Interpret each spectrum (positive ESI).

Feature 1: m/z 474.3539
74.0970 38 C4H12N+
100.1125 35 C6H14N+
111.0443 12 C6H7O2+
128.0708 10 C6H10NO2+
140.0706 6 C7H10NO2+
182.1540 26 C11H20NO+
210.1488 100 C12H20NO2+
227.1752 6 C12H23N2O2+
228.1593 16 C12H22NO3+
242.1750 32 C13H24NO3+
259.2015 14 C13H27N2O3+
337.2119 21
369.2382 35
401.2645 22
Call: Ion formula probably C24H48N3O6+. This scan alone may not settle the call. Confidence 0.69. Eluted at 344 s.

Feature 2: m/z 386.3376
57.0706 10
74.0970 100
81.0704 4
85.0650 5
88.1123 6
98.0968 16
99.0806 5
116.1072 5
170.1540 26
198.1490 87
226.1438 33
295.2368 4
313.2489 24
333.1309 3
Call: Ranked ion formulas (unconfirmed): C21H44N3O3+, score 0.61. Assuming C21H44N3O3+: assigned ions: 313.2489 C17H33N2O3+, 198.1490 C11H20NO2+, 170.1540 C10H20NO+, 116.1072 C6H14NO+, 99.0806 C6H11O+, 98.0968 C6H12N+, 88.1123 C5H14N+, 85.0650 C5H9O+, 81.0704 C6H9+, 74.0970 C4H12N+, 57.0706 C4H9+. Eluted at 345 s.

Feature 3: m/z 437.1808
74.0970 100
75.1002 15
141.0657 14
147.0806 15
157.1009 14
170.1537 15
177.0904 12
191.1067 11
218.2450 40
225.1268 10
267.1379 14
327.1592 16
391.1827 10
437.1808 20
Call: Ion formula probably C22H29O9+. This scan alone may not settle the call. Much of the strong signal is not assigned to this ion. Eluted at 345 s.

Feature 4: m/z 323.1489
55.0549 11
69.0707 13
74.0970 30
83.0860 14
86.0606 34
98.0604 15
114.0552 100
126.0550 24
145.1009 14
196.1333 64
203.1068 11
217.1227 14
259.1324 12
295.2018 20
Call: Ion formula probably C17H23O6+. Much of the strong signal is not assigned to this ion. Eluted at 346 s.

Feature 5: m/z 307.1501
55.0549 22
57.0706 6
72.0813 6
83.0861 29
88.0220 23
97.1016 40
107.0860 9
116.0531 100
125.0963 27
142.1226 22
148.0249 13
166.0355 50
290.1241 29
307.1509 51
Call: Losses from the precursor: NH3 to 290.1241. Small ions: 142.1226 C8H16NO+, 125.0963 C8H13O+, 107.0860 C8H11+, 97.1016 C7H13+, 83.0861 C6H11+, 72.0813 C4H10N+. Eluted at 347 s.

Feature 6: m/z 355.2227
55.0549 5 C4H7+
74.0971 6 C4H12N+
83.0861 9 C6H11+
86.0605 14 C4H8NO+
98.0604 7 C5H8NO+
111.0444 12 C6H7O2+
114.0552 83 C5H8NO2+
126.0550 16 C6H8NO2+
182.1542 6 C11H20NO+
196.1332 100 C11H18NO2+
210.1490 8 C12H20NO2+
213.1597 29 C11H21N2O2+
295.2014 19
323.1962 35
Call: Likely formula C18H30N2O5 ([M+H]+, ion C18H31N2O5+). Confidence 0.77. Eluted at 347 s.

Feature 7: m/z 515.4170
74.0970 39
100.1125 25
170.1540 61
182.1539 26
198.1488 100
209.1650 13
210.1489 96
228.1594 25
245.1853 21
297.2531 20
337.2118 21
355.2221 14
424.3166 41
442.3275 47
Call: Ranked ion formulas (unconfirmed): C27H55N4O5+, score 0.29. Small ions: 170.1540 C10H20NO+, 100.1125 C6H14N+, 74.0970 C4H12N+. Eluted at 348 s.

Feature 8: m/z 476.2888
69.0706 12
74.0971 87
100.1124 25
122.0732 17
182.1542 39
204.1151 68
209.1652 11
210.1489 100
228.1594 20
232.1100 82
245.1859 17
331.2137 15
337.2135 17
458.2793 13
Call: Losses from the precursor: H2O to 458.2793. Small ions: 100.1124 C6H14N+, 74.0971 C4H12N+. Eluted at 349 s.

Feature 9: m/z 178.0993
55.0185 10 C3H3O+
55.0549 67 C4H7+
57.0705 34 C4H9+
69.0705 12 C5H9+
81.0704 9 C6H9+ (C2H8ClNO lost)
83.0860 96 C6H11+ (C2H6ClNO lost)
86.0605 20 C4H8NO+ (C4H9Cl lost)
97.1015 93 C7H13+ (CH4ClNO lost)
100.0761 14 C5H10NO+ (C3H7Cl lost)
100.1124 17 C6H14N+ (C2H3ClO lost)
107.0858 13
125.0962 37
142.1227 11 C8H16NO+ (HCl lost)
178.0992 100 C8H17ClNO+ precursor
Call: Likely formula C8H16ClNO ([M+H]+, ion C8H17ClNO+). Confidence 0.89. Eluted at 349 s.
Possible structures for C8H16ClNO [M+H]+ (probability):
  8-chlorooctanamide, NC(=O)CCCCCCCCl (0.34)
  3-chlorooctanamide, CCCCCC(Cl)CC(N)=O (0.06)
  not listed (0.60)

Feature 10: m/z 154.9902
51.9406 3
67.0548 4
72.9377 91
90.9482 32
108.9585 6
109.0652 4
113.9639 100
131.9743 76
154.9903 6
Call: Reads as inorganic or metal-containing ion. Confidence 0.80. Eluted at 350 s.

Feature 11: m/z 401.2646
69.0705 27 C5H9+
96.0812 57 C6H10N+
97.0652 8 C6H9O+
114.0915 100 C6H12NO+
129.0911 40 C7H13O2+
146.1175 10 C7H16NO2+
178.1226 14 C11H16NO+
180.1382 7 C11H18NO+
206.1175 35 C12H16NO2+
224.1280 51 C12H18NO3+
228.1593 21 C12H22NO3+
256.1541 34 C13H22NO4+
401.2639 7 C20H37N2O6+ precursor
Call: Tentatively COC(=O)CCCCCNC(=O)CCCCC(=O)NCCCCCC(=O)OC (C20H36N2O6, [M+H]+). Likely class: Fatty Acyls. Confidence 0.63. Eluted at 353 s.
Possible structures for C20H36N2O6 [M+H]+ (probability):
  COC(=O)CCCCCNC(=O)CCCCC(=O)NCCCCCC(=O)OC (0.63)
  not listed (0.37)

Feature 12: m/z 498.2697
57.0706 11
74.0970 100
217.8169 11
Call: Ranked ion formulas (unconfirmed): C25H40NO9+, score 0.52. Small ions: 74.0970 C4H12N+. Eluted at 354 s.

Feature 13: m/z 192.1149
59.0498 1
69.0705 25 C5H9+
71.0497 8 C4H7O+
86.0969 11 C5H12N+
88.0761 33 C4H10NO+
100.0757 4 C5H10NO+ (C4H9Cl lost)
105.0466 2 C5H10Cl+ (C4H9NO lost)
109.9033 2
122.0732 4 C5H13ClN+ (C4H6O lost)
127.9135 1
156.1385 2 C9H18NO+ (HCl lost)
164.1076 1
168.9407 3
192.1151 100 C9H19ClNO+ precursor
Call: Likely formula C9H18ClNO ([M+H]+, ion C9H19ClNO+). Confidence 0.88. Eluted at 356 s.
Possible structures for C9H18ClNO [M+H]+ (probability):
  N-(5-chloropentyl)butanamide, CCCC(=O)NCCCCCCl (in silico) (0.12)
  not listed (0.88)

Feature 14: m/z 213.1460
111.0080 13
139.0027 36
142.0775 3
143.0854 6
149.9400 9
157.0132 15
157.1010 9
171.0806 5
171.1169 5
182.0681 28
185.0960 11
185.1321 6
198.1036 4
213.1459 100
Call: Ion formula C10H22NaO3+; adduct and structure open. Another ion of the same compound would help confirm this. Eluted at 358 s.

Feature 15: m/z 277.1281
105.0187 7 C3H5O4+
115.0394 8 C5H7O3+
129.0181 11 C5H5O4+
133.0496 27 C5H9O4+
139.0026 7
145.1014 4 C11H13+
157.0496 100 C7H9O4+
157.1009 4
171.1173 6
175.0753 4
217.0859 4
217.1221 4
231.1375 7
259.1328 4
Call: Tentatively Triethyl citrate, CCOC(=O)CC(O)(CC(=O)OCC)C(=O)OCC (C12H20O7, [M+H]+). Confidence 0.62. Eluted at 359 s.
Possible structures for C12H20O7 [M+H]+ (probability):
  Triethyl citrate, CCOC(=O)CC(O)(CC(=O)OCC)C(=O)OCC (0.62)
  not listed (0.38)

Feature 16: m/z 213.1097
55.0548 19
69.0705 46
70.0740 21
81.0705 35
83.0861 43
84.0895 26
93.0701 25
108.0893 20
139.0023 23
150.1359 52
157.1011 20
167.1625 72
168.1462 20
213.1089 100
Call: Ion formula C9H18NaO4+; adduct and structure open. Another ion of the same compound would help confirm this. Eluted at 359 s.

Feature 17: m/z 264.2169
56.0799 5
57.0705 11 C4H9+
58.0657 4 C3H8N+
74.0970 100 C4H12N+
81.0700 4 C6H9+
99.0441 4 C5H7O2+
105.0338 4
204.1014 4
218.1243 8
218.9582 15
218.9837 8
Call: Ion formula probably C13H30NO4+. Confidence 0.57. Eluted at 359 s.

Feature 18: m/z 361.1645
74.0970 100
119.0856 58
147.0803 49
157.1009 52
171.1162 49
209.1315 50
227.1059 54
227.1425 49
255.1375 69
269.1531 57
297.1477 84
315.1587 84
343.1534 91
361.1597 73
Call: Ion formula C20H25O6+; adduct and structure open. Eluted at 360 s.

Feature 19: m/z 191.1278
57.0705 13 C4H9+
59.0498 82 C3H7O+
75.0446 11 C3H7O2+
103.0394 26 C4H7O3+ (C5H12O lost)
107.0857 6 C8H11+ (CH8O4 lost)
116.9662 7
117.0549 100 C5H9O3+ (C4H10O lost)
131.0856 10
135.0804 6
139.9823 15
145.1012 16
163.0753 7
167.9769 19
173.0962 5
Call: Likely formula C9H18O4 ([M+H]+, ion C9H19O4+). Confidence 0.89. Eluted at 360 s.

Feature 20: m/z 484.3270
58.0658 10 C3H8N+
74.0970 54 C4H12N+
87.0446 10 C4H7O2+
88.0761 51 C4H10NO+
98.0968 18 C6H12N+
100.0761 8 C5H10NO+
101.0838 7
114.0914 7 C6H12NO+
115.0993 8
116.0709 20 C5H10NO2+
132.1020 27 C6H14NO2+
156.1020 17 C8H14NO2+
174.1124 100 C8H16NO3+
484.3255 7 C26H46NO7+ precursor
Call: Ion formula probably C26H46NO7+. Likely class: Organooxygen compounds. Confidence 0.85. Eluted at 360 s.

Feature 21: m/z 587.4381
74.0970 23 C4H12N+
96.0811 28 C6H10N+
100.1124 28 C6H14N+
114.0916 46 C6H12NO+
129.0909 29 C7H13O2+
182.1538 25 C11H20NO+
206.1172 20 C12H16NO2+
210.1491 100 C12H20NO2+
224.1280 29 C12H18NO3+
242.1745 17
256.1548 29 C13H22NO4+
369.2383 15
482.3239 16 C27H46O7+•
514.3464 34
Call: Likely formula C30H55N3O7 ([M+NH4]+, ion C30H59N4O7+). Confidence 0.80. Eluted at 364 s.

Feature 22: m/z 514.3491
69.0705 15 C5H9+
74.0970 67 C4H12N+
96.0813 33 C6H10N+
100.1125 32 C6H14N+
114.0917 53 C6H12NO+
129.0911 29 C7H13O2+
182.1538 32 C11H20NO+
206.1176 19 C12H16NO2+
210.1489 100 C12H20NO2+
224.1280 32 C12H18NO3+
228.1597 22 C12H22NO3+
242.1752 18 C13H24NO3+
256.1543 21 C13H22NO4+
259.2014 19 C13H27N2O3+
Call: Tentatively COC(=O)CCCCCNC(=O)CCCCCNC(=O)CCCCCNC(=O)CCCCC(=O)OC or a related isomer (C26H47N3O7, [M+H]+). Likely class: Fatty Acyls. Confidence 0.52. Eluted at 364 s.
Possible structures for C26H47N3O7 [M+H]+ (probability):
  COC(=O)CCCCCNC(=O)CCCCCNC(=O)CCCCCNC(=O)CCCCC(=O)OC (0.35)
  not listed (0.65)

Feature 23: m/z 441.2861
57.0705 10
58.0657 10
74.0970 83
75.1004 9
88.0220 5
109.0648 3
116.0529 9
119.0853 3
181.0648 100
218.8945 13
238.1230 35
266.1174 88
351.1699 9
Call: Ranked ion formulas (unconfirmed): C25H37N4O3+, score 0.48. Small ions: 74.0970 C4H12N+, 58.0657 C3H8N+, 57.0705 C4H9+. Eluted at 364 s.

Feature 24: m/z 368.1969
57.0705 5 C4H9+
58.0658 7 C3H8N+
74.0970 43 C4H12N+
181.0648 100 C13H9O+
217.9979 9
238.1222 19
266.1179 27 C17H16NO2+
Call: Ion formula probably C21H26N3O3+. Confidence 0.80. Eluted at 364 s.

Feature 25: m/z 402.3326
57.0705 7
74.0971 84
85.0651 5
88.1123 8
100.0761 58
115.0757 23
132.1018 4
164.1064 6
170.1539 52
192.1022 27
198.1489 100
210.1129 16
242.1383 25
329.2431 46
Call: Ranked ion formulas (unconfirmed): C21H44N3O4+, score 0.09. Small ions: 170.1539 C10H20NO+, 115.0757 C6H11O2+, 100.0761 C5H10NO+, 88.1123 C5H14N+, 74.0971 C4H12N+, 57.0705 C4H9+. Eluted at 365 s.

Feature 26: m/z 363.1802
69.0705 19 C5H9+
74.0969 15
100.0761 100
115.0757 27 C6H11O2+
122.0735 19 C8H10O+•
164.1073 13
192.1017 37
204.1150 88 C13H16O2+•
210.1125 17
214.1437 10
232.1097 82 C14H16O3+•
242.1386 19
299.1636 10
317.1736 10
Call: Likely formula C20H26O6 ([M+H]+, ion C20H27O6+). Confidence 0.87. Eluted at 365 s.

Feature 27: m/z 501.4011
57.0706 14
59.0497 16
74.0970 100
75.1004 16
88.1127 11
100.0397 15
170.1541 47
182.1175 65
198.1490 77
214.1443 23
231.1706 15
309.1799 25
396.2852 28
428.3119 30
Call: Small ions: 170.1541 C10H20NO+, 100.0397 C4H6NO2+, 88.1127 C5H14N+, 74.0970 C4H12N+, 59.0497 C3H7O+. Eluted at 366 s.

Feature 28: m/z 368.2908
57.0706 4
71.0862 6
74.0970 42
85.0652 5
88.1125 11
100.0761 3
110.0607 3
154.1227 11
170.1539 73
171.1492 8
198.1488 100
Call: Ranked ion formulas (unconfirmed): C20H38N3O3+, score 0.84. Top candidate: [M+H]+ of C20H37N3O3. Assuming C20H38N3O3+: fragment formulas: 198.1488 C11H20NO2+, 171.1492 C9H19N2O+, 170.1539 C10H20NO+, 154.1227 C9H16NO+, 88.1125 C5H14N+, 85.0652 C5H9O+, 74.0970 C4H12N+, 71.0862 C5H11+. Eluted at 370 s.

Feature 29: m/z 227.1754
67.0549 30 C5H7+
79.0548 22 C6H7+
81.0704 36 C6H9+
82.0657 26 C5H8N+
93.0704 21 C7H9+
95.0860 26 C7H11+
100.1125 100 C6H14N+
105.0702 21 C8H9+
164.1434 59 C11H18N+ (CH5NO2 lost)
181.1013 31
192.1385 23 C12H18NO+ (H2O + NH3 lost)
209.0966 24
209.1644 22
227.1751 30 C12H23N2O2+ precursor
Call: Ion formula probably C12H23N2O2+. Confidence 0.78. Eluted at 372 s.

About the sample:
Source given for the study: environmental samples
Mass spectrometer: Q Exactive
Method: LC-MS/MS positive mode, Q Exactive
Setting: shipboard incubation experiment
Material: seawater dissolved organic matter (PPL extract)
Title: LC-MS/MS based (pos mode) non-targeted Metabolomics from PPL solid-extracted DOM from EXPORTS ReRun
Tags: dom, EXPORTS, Marine Metabolomics
Repository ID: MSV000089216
